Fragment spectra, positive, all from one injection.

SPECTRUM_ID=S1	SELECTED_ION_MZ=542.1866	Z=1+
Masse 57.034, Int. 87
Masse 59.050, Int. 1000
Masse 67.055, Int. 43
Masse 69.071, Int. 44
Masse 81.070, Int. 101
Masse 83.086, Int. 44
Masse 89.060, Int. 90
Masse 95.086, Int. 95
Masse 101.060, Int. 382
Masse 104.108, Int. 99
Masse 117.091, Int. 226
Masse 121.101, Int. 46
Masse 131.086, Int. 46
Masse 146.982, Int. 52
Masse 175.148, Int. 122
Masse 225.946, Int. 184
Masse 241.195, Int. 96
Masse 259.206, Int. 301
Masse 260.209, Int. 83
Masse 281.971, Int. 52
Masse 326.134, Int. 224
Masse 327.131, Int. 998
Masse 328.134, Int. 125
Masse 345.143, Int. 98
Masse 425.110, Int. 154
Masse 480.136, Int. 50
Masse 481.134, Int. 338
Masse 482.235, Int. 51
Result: Fragments with one fitting formula: 117.091 C6H13O2+, 101.060 C5H9O2+, 81.070 C6H9+. RT 19.6 min.

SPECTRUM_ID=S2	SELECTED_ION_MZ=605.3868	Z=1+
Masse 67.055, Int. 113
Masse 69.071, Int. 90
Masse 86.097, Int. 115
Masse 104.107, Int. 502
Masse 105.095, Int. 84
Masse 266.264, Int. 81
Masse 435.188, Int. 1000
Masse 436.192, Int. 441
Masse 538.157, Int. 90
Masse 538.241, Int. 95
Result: Fragments with one fitting formula: 104.107 C5H14NO+, 86.097 C5H12N+, 67.055 C5H7+. RT 19.7 min.

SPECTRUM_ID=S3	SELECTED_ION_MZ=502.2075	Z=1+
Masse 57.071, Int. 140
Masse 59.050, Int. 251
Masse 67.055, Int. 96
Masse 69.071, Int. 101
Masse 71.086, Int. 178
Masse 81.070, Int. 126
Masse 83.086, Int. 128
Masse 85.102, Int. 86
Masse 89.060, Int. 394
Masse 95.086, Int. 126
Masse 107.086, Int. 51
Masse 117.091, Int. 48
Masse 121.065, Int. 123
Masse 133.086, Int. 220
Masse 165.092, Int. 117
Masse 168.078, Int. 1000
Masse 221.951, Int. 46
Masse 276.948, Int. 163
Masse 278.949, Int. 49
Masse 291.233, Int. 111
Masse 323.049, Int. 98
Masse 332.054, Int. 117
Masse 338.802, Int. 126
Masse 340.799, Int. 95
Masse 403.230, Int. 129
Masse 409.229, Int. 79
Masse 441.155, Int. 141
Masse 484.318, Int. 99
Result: Fragments with one fitting formula: 89.060 C4H9O2+, 71.086 C5H11+, 59.050 C3H7O+. Tentative formulas, best first: C26H32NO9+, score 0.82. RT 19.9 min.

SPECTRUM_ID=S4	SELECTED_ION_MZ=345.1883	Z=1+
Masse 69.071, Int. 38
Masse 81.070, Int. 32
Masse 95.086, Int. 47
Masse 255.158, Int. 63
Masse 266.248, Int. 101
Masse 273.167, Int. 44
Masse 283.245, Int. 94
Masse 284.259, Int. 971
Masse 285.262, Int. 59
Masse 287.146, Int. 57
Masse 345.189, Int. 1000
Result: Best ion formula, uncertain: C15H30NaO7+. This spectrum alone may not be enough to confirm it. Much of the strong signal is not assigned to this ion. RT 20.7 min.

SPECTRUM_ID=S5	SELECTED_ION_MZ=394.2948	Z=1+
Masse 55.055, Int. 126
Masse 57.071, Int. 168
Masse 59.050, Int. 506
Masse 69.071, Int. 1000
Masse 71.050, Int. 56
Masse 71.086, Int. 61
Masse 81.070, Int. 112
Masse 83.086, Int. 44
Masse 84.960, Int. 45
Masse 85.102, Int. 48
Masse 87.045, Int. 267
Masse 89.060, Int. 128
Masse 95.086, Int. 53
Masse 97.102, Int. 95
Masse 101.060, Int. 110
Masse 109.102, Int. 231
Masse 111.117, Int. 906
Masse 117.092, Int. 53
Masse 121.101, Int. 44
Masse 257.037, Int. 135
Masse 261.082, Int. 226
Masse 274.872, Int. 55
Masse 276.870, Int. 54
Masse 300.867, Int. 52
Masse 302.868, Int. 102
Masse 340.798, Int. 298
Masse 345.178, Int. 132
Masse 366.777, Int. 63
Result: C23H40NO4+; most likely C23H36O4 as [M+NH4]+. No structure assigned. A better scan would help confirm this. RT 21.0 min.

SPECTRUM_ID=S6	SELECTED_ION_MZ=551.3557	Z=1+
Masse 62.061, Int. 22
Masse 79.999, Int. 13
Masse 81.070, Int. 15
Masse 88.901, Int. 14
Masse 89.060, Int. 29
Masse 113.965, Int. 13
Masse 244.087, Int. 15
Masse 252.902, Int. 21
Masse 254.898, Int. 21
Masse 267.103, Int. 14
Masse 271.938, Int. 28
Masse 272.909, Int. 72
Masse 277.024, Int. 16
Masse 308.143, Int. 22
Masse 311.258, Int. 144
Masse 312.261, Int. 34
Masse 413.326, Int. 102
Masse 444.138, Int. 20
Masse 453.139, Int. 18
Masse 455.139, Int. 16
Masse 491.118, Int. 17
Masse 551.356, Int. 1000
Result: Fragments with one fitting formula: 89.060 C4H9O2+, 81.070 C6H9+. RT 21.1 min.

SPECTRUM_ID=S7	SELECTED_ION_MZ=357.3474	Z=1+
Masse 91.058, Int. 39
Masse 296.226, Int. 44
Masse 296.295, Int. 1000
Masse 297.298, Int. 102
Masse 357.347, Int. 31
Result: Best ion formula, uncertain: C21H45N2O2+. RT 21.3 min.

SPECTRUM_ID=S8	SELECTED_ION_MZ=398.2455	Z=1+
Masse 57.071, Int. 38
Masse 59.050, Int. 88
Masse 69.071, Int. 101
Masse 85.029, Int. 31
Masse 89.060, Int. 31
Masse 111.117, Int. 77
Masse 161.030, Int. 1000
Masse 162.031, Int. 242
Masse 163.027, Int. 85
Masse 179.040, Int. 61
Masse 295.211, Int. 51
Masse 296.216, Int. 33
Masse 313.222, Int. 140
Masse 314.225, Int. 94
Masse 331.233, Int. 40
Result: Fragments with one fitting formula: 111.117 C8H15+, 69.071 C5H9+. RT 21.5 min.

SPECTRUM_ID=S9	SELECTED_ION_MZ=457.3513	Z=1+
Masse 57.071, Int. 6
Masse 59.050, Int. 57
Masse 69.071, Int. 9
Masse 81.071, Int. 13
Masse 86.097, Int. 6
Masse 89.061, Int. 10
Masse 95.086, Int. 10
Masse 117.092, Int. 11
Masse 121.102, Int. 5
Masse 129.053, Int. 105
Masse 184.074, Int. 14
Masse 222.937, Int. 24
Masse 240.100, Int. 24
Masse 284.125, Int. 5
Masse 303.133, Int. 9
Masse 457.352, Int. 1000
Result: Fragments with one fitting formula: 117.092 C6H13O2+, 95.086 C7H11+, 89.061 C4H9O2+. RT 21.6 min.

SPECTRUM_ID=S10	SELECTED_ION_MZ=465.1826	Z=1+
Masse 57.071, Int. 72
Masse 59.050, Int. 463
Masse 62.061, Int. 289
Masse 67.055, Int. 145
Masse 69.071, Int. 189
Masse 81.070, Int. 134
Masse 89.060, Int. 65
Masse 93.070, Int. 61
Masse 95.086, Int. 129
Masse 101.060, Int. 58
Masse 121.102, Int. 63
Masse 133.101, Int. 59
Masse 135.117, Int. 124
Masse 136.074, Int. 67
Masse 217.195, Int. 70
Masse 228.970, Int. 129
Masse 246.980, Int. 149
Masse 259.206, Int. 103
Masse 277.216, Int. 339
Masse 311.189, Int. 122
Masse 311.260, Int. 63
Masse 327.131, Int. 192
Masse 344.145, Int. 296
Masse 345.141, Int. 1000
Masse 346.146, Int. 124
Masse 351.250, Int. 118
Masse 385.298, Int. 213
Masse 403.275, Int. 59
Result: Fragments with one fitting formula: 69.071 C5H9+, 62.061 C2H8NO+, 59.050 C3H7O+. Tentative formulas, best first: C17H29N4O11+, score 0.58. Top candidate: [M+H]+ of C17H28N4O11. RT 21.6 min.

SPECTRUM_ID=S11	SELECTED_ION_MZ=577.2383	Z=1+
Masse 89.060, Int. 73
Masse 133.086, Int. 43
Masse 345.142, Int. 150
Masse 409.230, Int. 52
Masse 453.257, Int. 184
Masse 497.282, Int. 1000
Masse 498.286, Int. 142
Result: Precursor loses SO3 to 497.282. Fragments with one fitting formula: 89.060 C4H9O2+. RT 21.6 min.

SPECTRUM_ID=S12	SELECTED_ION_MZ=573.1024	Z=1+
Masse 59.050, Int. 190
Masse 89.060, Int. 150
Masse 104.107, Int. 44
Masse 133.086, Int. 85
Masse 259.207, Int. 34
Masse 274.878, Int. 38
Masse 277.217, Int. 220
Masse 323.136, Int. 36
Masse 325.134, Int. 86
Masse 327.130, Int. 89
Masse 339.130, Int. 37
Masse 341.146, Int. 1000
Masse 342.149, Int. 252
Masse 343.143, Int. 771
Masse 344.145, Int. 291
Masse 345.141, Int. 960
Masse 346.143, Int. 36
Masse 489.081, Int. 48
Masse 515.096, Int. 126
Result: Fragments with one fitting formula: 89.060 C4H9O2+, 59.050 C3H7O+. RT 21.7 min.

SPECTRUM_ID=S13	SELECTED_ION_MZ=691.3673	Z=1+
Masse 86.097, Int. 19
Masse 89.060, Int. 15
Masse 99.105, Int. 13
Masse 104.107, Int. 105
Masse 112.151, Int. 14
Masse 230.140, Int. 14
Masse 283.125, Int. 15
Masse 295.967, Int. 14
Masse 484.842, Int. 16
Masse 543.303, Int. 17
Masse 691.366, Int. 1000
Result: Fragments with one fitting formula: 104.107 C5H14NO+, 89.060 C4H9O2+, 86.097 C5H12N+. RT 22.4 min.

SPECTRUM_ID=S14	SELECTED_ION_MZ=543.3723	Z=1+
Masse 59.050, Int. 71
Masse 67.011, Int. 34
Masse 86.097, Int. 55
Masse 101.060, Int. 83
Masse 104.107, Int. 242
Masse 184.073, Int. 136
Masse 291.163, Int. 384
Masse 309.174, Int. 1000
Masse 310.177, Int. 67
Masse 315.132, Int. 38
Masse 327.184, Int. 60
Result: Fragments with one fitting formula: 104.107 C5H14NO+, 101.060 C5H9O2+, 86.097 C5H12N+. RT 22.5 min.

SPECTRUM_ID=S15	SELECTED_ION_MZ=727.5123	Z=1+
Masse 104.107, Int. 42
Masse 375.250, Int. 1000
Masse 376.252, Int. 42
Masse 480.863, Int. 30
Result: Ion formula C42H72NaO8+; adduct and structure open. This ion alone may not settle the call. RT 22.8 min.

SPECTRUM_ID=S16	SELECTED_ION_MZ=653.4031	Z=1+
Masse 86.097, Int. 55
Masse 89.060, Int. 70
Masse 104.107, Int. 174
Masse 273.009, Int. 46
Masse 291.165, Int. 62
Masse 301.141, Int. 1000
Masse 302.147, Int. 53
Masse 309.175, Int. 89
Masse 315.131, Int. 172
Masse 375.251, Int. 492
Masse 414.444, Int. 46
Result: Fragments with one fitting formula: 104.107 C5H14NO+, 89.060 C4H9O2+, 86.097 C5H12N+. RT 22.8 min.

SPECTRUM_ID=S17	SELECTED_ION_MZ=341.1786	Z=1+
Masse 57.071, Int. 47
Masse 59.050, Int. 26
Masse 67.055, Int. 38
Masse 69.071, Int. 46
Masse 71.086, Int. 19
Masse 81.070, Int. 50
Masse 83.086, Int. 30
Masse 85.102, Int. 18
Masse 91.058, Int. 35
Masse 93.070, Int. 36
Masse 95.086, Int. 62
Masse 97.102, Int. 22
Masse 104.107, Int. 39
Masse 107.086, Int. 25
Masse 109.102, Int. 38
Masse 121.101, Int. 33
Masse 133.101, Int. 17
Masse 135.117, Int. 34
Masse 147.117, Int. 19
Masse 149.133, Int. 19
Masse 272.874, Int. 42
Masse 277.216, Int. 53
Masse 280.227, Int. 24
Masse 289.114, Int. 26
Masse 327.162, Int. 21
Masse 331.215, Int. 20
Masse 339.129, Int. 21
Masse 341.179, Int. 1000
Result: Fragments with one fitting formula: 95.086 C7H11+, 81.070 C6H9+, 69.071 C5H9+. RT 25.9 min.

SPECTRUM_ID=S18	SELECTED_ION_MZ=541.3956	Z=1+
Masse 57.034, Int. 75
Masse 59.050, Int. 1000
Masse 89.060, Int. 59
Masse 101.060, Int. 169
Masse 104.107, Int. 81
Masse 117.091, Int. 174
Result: [M+H]+ of C27H56O10; best candidate, uncertain: PPG (9), CC(O)COC(C)COC(C)COC(C)COC(C)COC(C)COC(C)COC(C)COC(C)CO. Likely class: Organooxygen compounds. RT 26.0 min.
Chance of each structure for C27H56O10 [M+H]+: PPG (9), CC(O)COC(C)COC(C)COC(C)COC(C)COC(C)COC(C)COC(C)COC(C)CO, p=0.62; something else, p=0.38

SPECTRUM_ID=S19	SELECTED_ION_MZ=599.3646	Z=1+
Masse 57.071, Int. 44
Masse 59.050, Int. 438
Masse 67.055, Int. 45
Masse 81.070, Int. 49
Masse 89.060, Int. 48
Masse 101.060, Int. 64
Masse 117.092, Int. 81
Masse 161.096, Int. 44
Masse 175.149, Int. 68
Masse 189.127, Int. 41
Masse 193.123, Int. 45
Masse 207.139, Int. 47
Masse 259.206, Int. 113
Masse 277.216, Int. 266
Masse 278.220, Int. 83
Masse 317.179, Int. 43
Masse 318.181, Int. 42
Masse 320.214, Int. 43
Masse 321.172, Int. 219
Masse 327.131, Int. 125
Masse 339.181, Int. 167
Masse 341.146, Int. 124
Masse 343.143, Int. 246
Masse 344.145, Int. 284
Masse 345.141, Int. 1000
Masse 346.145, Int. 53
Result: Fragments with one fitting formula: 117.092 C6H13O2+, 101.060 C5H9O2+, 59.050 C3H7O+. RT 26.7 min.

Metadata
Organism or sample type: Bathymodiolus puteoserpentis
Acquired on: Q Exactive
Study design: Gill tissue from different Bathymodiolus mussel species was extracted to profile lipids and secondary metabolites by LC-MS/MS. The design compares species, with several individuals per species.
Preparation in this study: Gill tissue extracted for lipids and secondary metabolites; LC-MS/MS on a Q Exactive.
Sample metadata: material: gill tissue
Title: Bathymodiolus comp
Keywords: metabolomics
